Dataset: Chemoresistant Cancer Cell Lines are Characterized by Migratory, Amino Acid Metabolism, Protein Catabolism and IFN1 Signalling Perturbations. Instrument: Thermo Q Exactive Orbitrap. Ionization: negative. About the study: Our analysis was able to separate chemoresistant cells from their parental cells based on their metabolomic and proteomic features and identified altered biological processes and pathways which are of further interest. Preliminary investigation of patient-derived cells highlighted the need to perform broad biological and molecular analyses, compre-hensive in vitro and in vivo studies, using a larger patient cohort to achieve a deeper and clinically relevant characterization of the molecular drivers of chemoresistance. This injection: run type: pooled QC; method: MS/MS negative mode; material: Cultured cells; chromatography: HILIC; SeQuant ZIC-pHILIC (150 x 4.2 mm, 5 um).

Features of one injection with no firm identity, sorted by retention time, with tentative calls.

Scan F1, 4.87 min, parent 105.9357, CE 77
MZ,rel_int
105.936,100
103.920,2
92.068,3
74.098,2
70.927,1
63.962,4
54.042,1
Likely inorganic or metal-containing ion.

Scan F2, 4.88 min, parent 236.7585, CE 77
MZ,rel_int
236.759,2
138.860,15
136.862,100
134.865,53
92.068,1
Likely inorganic or metal-containing ion.

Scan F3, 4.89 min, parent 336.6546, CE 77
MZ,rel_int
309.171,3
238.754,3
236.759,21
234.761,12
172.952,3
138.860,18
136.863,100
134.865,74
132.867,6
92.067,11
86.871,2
Likely inorganic or metal-containing ion.

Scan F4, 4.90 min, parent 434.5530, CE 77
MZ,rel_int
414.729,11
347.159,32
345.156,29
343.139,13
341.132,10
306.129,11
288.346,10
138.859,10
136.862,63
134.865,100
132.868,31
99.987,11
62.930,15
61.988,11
Likely inorganic or metal-containing ion.

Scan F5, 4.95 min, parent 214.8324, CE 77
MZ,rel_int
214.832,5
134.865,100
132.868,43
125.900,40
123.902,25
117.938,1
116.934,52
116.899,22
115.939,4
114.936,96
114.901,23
Likely inorganic or metal-containing ion.

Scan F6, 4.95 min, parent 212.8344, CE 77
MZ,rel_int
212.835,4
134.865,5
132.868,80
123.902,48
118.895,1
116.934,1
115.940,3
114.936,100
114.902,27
Likely inorganic or metal-containing ion.

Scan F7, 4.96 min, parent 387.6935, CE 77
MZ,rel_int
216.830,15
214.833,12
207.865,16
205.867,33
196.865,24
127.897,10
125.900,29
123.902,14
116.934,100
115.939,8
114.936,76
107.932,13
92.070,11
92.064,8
Likely inorganic or metal-containing ion.

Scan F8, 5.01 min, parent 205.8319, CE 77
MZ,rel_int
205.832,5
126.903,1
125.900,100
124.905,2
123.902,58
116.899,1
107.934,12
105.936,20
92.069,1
Likely inorganic or metal-containing ion.

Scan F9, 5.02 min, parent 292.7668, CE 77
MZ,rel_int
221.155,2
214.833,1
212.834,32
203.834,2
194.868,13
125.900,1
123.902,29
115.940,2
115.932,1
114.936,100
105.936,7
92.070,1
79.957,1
Likely inorganic or metal-containing ion.

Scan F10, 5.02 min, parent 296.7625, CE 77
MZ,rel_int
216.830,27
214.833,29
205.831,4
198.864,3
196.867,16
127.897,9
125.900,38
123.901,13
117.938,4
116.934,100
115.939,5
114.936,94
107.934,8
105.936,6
Likely inorganic or metal-containing ion.

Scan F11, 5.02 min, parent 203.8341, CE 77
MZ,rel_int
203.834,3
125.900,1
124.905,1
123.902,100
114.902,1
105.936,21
Likely inorganic or metal-containing ion.

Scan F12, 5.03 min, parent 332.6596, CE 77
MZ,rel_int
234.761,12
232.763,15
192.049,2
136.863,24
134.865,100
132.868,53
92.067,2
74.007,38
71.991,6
Likely inorganic or metal-containing ion.

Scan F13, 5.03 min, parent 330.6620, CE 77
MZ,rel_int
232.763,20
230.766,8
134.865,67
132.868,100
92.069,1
Likely inorganic or metal-containing ion.

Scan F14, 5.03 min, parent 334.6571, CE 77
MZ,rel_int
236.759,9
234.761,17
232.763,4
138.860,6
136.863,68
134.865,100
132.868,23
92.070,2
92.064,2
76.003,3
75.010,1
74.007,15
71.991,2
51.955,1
Likely inorganic or metal-containing ion.

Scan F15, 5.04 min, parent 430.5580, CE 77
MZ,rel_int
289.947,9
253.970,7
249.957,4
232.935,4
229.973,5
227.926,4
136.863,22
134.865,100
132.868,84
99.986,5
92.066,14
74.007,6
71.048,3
Likely inorganic or metal-containing ion.

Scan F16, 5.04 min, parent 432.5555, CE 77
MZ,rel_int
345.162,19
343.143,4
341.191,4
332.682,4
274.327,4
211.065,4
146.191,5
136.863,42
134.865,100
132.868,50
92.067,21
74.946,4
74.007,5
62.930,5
Likely inorganic or metal-containing ion.

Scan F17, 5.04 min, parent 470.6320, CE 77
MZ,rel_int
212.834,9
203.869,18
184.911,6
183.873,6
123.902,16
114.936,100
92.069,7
Likely inorganic or metal-containing ion.

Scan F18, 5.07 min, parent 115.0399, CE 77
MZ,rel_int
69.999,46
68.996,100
Ion C5H7O3-, likely [M-H]- of C5H8O3; structure open. The spectrum may be mixed.

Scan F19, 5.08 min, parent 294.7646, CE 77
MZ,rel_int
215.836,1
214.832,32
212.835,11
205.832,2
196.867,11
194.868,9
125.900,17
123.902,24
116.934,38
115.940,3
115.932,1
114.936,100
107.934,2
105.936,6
Likely inorganic or metal-containing ion.

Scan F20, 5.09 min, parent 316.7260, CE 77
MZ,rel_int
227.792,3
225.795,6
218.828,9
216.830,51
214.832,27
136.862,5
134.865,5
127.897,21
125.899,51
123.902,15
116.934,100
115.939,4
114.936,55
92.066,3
Likely inorganic or metal-containing ion.

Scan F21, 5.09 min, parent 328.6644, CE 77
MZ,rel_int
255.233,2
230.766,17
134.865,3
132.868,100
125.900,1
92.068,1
Likely inorganic or metal-containing ion.

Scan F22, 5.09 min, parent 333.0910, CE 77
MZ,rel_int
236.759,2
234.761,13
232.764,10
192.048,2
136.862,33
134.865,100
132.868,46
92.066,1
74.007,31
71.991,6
Tentative composition C16H17N2O4S-. Some main peaks are unassigned, so the spectrum may be mixed. The spectrum may be mixed.

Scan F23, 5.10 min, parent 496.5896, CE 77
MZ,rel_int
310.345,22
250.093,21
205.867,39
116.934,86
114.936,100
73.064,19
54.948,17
Likely inorganic or metal-containing ion.

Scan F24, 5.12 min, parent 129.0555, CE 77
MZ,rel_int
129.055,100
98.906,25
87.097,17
The ion is C6H9O3-. This scan alone may not settle the call.

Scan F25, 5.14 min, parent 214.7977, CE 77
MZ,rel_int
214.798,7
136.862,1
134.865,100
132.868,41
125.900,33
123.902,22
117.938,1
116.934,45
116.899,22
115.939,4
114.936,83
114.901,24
Likely inorganic or metal-containing ion.

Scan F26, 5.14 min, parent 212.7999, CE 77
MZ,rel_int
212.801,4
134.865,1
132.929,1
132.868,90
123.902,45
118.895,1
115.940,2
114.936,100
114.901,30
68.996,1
Likely inorganic or metal-containing ion. The spectrum may be mixed.

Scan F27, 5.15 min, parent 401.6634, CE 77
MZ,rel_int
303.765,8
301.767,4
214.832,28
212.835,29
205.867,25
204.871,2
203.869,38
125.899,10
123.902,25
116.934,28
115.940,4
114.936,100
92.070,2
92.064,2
Likely inorganic or metal-containing ion.

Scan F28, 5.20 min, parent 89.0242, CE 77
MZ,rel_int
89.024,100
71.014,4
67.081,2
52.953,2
Ion C3H5O3-, likely [M-H]- of C3H6O3; structure open.

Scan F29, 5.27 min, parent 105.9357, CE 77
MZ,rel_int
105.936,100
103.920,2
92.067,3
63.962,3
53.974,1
Likely inorganic or metal-containing ion.
